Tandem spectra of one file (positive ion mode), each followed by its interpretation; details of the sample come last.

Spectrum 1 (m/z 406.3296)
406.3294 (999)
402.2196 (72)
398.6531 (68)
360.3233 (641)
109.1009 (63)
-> Ion formula probably C23H45NNaO3+. Eluted at 6.8 min.
Candidates for C23H45NO3 [M+Na]+, with the chance of each: 24% 11-(dodecanoylamino)undecanoic acid, CCCCCCCCCCCC(=O)NCCCCCCCCCCC(=O)O | 76% other

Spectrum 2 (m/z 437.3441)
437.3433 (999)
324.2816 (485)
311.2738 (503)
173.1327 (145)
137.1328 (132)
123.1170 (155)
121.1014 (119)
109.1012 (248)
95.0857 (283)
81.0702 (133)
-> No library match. Formula: undetermined. Small ions: 123.1170 C9H15+, 109.1012 C8H13+, 95.0857 C7H11+. Eluted at 6.8 min.

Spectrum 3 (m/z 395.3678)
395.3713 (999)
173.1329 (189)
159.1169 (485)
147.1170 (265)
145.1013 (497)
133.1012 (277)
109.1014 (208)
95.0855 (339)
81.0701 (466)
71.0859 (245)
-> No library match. Ranked ion formulas (unconfirmed): C29H47+ (100% of fragment height). Small ions: 159.1169 C12H15+, 145.1013 C11H13+, 81.0701 C6H9+. Eluted at 6.8 min.

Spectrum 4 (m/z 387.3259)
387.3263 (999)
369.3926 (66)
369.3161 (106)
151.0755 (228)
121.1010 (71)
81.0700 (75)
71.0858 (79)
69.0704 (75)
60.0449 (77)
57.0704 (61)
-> Ion formula probably C26H43O2+. Eluted at 6.9 min.
Candidates for C26H42O2 [M+H]+, with the chance of each: 13% CC(=CCC1=CC(=O)C=CC1=O)CCCC(C)CCCC(C)CCCC(C)C | 12% C=C1CCC(O)CC1=CC=C1CCCC2(C)C1CCC2C(C)CCC(C)(C)O | 9% CC(C)CCCC(C)C1CCC2C(=CC=C3CC(O)CCC3=O)CCCC21C | 66% other

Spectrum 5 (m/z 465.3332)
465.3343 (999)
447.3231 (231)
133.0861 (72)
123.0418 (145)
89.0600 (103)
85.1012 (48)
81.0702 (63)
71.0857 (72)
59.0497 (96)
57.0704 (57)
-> Ion formula probably C29H46NaO3+. Another ion of the same compound would help confirm this. Eluted at 6.9 min.

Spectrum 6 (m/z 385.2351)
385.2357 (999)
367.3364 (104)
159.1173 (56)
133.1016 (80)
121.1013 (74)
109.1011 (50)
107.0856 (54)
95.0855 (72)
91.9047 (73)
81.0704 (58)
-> Ion formula probably C22H34NaO4+. Eluted at 6.9 min.

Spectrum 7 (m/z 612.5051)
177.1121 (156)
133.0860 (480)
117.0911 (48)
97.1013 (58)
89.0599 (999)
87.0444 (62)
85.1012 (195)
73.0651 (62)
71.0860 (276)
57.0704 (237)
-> [M+NH4]+ of C32H66O9; a weak lead is CCCCCCCCCCCCOCCOCCOCCOCCOCCOCCOCCOCCOCCCC or something close to it. Class: Organooxygen compounds. Eluted at 6.9 min.
Candidates for C32H66O9 [M+NH4]+, with the chance of each: 64% CCCCCCCCCCCCOCCOCCOCCOCCOCCOCCOCCOCCOCCCC | 4% CCCCCCCCCCCCCCCCOCCOCCOCCOCCOCCOCCOCCOCCO | 32% other

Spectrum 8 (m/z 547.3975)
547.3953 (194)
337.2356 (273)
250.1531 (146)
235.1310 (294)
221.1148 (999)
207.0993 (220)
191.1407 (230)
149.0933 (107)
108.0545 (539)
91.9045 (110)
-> Ion formula probably C31H56NaO6+. Another ion of the same compound would help confirm this. Eluted at 7.0 min.

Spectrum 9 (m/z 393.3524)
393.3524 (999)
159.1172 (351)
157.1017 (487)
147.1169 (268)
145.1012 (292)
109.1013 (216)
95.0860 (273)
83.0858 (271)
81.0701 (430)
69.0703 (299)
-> Ion formula probably C29H45+. Another ion of the same compound would help confirm this. Eluted at 7.1 min.

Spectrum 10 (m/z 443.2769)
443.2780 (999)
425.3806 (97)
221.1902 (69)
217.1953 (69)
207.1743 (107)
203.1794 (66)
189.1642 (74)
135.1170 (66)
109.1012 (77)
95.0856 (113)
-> Ion formula probably C25H40NaO5+. Eluted at 7.2 min.

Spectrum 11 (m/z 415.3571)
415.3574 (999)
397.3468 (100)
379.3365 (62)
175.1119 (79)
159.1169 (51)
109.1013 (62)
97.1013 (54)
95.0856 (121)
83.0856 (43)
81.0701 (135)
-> Likely formula C28H46O2 ([M+H]+, ion C28H47O2+). Class: Steroids and steroid derivatives. Eluted at 7.3 min.
Candidates for C28H46O2 [M+H]+, with the chance of each: 12% 7-Ketocampesterol, CC(C)C(C)CCC(C)C1CCC2C3C(=O)C=C4CC(O)CCC4(C)C3CCC12C | 10% CC(C)C(C)CCC(C)C1CCC2C3C(C=O)=C4CC(O)CCC4(C)C3CCC12C | 4% 5a-Campestan-3,6-dion, CC(C)C(C)CCC(C)C1CCC2C3CC(=O)C4CC(=O)CCC4(C)C3CCC12C | 4% CCC(CCCC1CCC2C3C(=O)C=C4CC(O)CCC4(C)C3CCC12C)C(C)C | 3% CC(CCCC(C)(C)C)C1CCC2C3C(=O)C=C4CC(O)CCC4(C)C3CCC12C | 67% other

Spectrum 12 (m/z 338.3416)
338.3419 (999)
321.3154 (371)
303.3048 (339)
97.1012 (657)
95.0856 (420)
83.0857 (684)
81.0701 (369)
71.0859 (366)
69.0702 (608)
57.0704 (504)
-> Likely formula C22H43NO ([M+H]+, ion C22H44NO+). Class: Fatty Acyls. Eluted at 7.3 min.

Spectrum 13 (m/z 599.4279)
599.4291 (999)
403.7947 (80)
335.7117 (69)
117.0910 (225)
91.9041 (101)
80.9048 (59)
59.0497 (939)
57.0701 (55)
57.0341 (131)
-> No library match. Ranked ion formulas (unconfirmed): C30H64O9P+ (65% of fragment height); C35H60NaO6+ (65% of fragment height). Small ions: 117.0910 C6H13O2+, 59.0497 C3H7O+, 57.0341 C3H5O+. Eluted at 7.3 min.

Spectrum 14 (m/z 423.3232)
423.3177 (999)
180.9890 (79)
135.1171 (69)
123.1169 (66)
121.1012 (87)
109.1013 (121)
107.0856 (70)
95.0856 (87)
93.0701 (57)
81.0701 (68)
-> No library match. Formula: undetermined. Small ions: 121.1012 C9H13+, 109.1013 C8H13+, 95.0856 C7H11+. Eluted at 7.3 min.

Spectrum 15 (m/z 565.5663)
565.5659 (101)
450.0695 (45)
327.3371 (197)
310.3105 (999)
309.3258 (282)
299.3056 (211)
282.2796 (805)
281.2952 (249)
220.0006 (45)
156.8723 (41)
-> [M+H]+ of C36H72N2O2; probably N-[2-(hexadecanoylamino)ethyl]octadecanamide, CCCCCCCCCCCCCCCCCC(=O)NCCNC(=O)CCCCCCCCCCCCCCC or a near isomer. Class: Fatty Acyls. Eluted at 7.7 min.
Candidates for C36H72N2O2 [M+H]+, with the chance of each: 73% N-[2-(hexadecanoylamino)ethyl]octadecanamide, CCCCCCCCCCCCCCCCCC(=O)NCCNC(=O)CCCCCCCCCCCCCCC | 27% other

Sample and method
Organism: Homo sapiens
Acquired on: Q Exactive
Run details: treatment: bacteriophage therapy with antibiotics; material: skin swab; method: C18 reverse phase, positive ESI, Q Exactive; clinical group: Staphylococcus aureus device infection; time: day 18; extract: ethanol-water (1:1)
Data set: Bacteriophage
Tags: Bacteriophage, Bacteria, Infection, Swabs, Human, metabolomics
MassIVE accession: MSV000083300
